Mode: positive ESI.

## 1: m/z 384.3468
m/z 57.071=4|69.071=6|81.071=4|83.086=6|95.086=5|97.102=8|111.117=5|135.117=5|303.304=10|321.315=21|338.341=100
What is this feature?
The ion is C23H46NO3+. Observed at 1096 s.

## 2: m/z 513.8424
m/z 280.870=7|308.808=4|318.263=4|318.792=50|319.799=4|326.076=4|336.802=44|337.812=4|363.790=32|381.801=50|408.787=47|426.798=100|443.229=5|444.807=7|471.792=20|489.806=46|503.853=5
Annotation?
Likely inorganic or metal-containing ion. Observed at 1097 s.

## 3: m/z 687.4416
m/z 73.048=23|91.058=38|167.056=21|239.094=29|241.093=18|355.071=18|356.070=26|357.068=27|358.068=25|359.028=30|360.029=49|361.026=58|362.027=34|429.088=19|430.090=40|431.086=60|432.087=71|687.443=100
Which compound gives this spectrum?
No confident match or formula. Observed at 1097 s.

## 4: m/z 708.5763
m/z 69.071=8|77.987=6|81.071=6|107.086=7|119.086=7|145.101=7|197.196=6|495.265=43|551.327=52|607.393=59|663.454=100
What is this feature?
Small ions: 119.086 C9H11+, 107.086 C8H11+, 81.071 C6H9+, 69.071 C5H9+. Observed at 1097 s.

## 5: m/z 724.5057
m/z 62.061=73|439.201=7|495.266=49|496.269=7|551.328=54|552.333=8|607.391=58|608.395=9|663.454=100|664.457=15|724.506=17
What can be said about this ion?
Small ions: 62.061 C2H8NO+. Tentative formulas, best first: C46H66N3O4+ (score 0.17, explains 61%). Observed at 1097 s.

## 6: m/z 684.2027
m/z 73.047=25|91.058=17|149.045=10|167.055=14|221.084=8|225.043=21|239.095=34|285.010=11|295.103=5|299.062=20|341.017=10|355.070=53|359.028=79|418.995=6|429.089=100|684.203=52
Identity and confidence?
Likely siloxane background ion. Observed at 1101 s.

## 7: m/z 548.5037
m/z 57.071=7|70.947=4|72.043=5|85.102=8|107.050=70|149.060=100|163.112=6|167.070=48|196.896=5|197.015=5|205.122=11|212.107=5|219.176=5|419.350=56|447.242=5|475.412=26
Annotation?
Best ion formula, uncertain: C35H66NO3+. This spectrum alone may not be enough to confirm it. Observed at 1102 s.
Ranked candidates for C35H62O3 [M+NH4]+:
  Irganox 1076, CCCCCCCCCCCCCCCCCCOC(=O)CCc1cc(C(C)(C)C)c(O)c(C(C)(C)C)c1 0.30
  not listed 0.70
Assigned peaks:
  57.071: C4H9+
  85.102: C6H13+
  107.050: C7H7O+
  149.060: C9H9O2+
  163.112: C11H15O+
  167.070: C9H11O3+
  219.176: C15H23O+

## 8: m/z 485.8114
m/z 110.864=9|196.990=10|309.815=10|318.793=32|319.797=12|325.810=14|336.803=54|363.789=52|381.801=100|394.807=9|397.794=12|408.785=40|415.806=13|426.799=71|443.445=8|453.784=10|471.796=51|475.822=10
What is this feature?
Likely inorganic or metal-containing ion. Observed at 1108 s.

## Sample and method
Sample origin: Natronolimnobius innermongolicus
Mass spectrometer: Q Exactive
Sample metadata: material: archaeal cells, intact polar lipids; strain: JCM 12255
Data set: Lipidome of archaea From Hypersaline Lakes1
Keywords: hypersaline lakes, lipids, archaea, sulfur-respiring haloarchaea
Accession: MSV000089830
